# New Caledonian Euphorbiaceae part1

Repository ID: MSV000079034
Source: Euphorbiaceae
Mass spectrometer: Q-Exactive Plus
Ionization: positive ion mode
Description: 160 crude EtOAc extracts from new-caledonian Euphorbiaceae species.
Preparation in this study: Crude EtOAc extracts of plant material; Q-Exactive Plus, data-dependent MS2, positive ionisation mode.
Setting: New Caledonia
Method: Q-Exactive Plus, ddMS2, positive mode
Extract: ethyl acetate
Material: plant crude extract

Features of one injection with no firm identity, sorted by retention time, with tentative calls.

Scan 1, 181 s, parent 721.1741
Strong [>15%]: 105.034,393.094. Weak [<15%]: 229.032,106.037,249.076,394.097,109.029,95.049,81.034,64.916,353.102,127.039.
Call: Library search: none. Formula: undetermined.

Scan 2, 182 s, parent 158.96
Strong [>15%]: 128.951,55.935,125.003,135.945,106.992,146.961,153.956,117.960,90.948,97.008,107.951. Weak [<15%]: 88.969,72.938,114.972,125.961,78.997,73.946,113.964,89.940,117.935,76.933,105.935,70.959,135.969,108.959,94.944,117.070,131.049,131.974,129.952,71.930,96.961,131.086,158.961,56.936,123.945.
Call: Likely inorganic or metal-containing ion.

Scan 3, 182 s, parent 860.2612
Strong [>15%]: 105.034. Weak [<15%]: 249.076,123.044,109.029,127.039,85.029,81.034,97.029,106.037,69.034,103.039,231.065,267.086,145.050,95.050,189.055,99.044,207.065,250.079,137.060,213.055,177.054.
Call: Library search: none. Formula: undetermined. By mass alone: 127.039 C6H7O3+, 123.044 C7H7O2+, 109.029 C6H5O2+, 97.029 C5H5O2+, 85.029 C4H5O2+, 81.034 C5H5O+.

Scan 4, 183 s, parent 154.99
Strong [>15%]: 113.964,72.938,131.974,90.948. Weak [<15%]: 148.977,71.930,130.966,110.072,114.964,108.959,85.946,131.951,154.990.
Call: Likely inorganic or metal-containing ion.

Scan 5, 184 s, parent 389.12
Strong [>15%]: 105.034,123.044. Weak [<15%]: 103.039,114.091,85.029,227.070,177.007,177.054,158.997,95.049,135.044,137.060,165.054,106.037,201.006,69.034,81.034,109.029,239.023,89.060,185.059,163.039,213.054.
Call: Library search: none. Formula: undetermined. By mass alone: 123.044 C7H7O2+, 114.091 C6H12NO+, 103.039 C4H7O3+, 85.029 C4H5O2+.

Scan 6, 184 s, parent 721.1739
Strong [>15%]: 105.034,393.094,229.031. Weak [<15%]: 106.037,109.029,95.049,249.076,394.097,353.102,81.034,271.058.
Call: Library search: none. Formula: undetermined.

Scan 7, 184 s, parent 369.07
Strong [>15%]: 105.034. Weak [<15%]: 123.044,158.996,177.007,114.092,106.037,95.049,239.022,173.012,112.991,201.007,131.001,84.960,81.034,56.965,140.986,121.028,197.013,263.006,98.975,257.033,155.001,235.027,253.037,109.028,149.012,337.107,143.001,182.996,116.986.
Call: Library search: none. Formula: undetermined. By mass alone: 123.044 C7H7O2+, 114.092 C6H12NO+.

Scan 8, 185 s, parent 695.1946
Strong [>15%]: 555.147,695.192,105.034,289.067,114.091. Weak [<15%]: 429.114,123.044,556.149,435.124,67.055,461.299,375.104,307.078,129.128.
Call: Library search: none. Formula: undetermined. By mass alone: 123.044 C7H7O2+, 114.091 C6H12NO+, 67.055 C5H7+.

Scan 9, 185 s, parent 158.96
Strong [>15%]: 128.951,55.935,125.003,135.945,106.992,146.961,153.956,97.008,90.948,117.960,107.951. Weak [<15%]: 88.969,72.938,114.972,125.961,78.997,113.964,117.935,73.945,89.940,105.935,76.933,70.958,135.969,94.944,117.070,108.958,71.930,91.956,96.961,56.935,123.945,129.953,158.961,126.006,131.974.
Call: Likely inorganic or metal-containing ion.

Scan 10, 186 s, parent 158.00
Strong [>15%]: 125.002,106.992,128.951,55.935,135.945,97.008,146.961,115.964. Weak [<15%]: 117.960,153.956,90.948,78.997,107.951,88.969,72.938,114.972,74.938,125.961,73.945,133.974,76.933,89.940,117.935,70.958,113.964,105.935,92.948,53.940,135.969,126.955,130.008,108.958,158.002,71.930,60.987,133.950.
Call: Likely inorganic or metal-containing ion.

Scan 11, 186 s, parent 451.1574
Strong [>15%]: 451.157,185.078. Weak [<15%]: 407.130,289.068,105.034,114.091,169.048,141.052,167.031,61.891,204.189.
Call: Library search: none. Formula: undetermined. By mass alone: 114.091 C6H12NO+.

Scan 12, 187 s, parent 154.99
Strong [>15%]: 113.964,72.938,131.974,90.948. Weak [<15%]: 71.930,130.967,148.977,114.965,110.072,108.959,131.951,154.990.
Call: Likely inorganic or metal-containing ion.

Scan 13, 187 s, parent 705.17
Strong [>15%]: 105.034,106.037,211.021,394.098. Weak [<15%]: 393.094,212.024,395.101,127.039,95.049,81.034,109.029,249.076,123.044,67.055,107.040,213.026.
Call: C34H32NaO15+; most likely C34H32O15 as [M+Na]+. No structure assigned. What was isolated is the M+2 isotope of that ion.

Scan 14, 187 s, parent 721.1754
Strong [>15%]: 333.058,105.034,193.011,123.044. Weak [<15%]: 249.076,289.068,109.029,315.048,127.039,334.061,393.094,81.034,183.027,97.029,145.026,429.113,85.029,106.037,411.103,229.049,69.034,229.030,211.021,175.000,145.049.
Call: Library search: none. Formula: undetermined. By mass alone: 127.039 C6H7O3+, 123.044 C7H7O2+, 109.029 C6H5O2+, 81.034 C5H5O+.

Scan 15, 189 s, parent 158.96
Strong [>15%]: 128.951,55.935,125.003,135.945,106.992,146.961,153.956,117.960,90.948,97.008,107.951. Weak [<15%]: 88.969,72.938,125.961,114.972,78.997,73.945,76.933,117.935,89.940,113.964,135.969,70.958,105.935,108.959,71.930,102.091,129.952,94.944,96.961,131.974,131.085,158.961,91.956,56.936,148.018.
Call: Likely inorganic or metal-containing ion.

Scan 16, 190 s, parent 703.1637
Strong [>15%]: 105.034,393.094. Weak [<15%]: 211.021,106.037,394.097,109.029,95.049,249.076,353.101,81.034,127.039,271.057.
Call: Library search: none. Formula: undetermined.
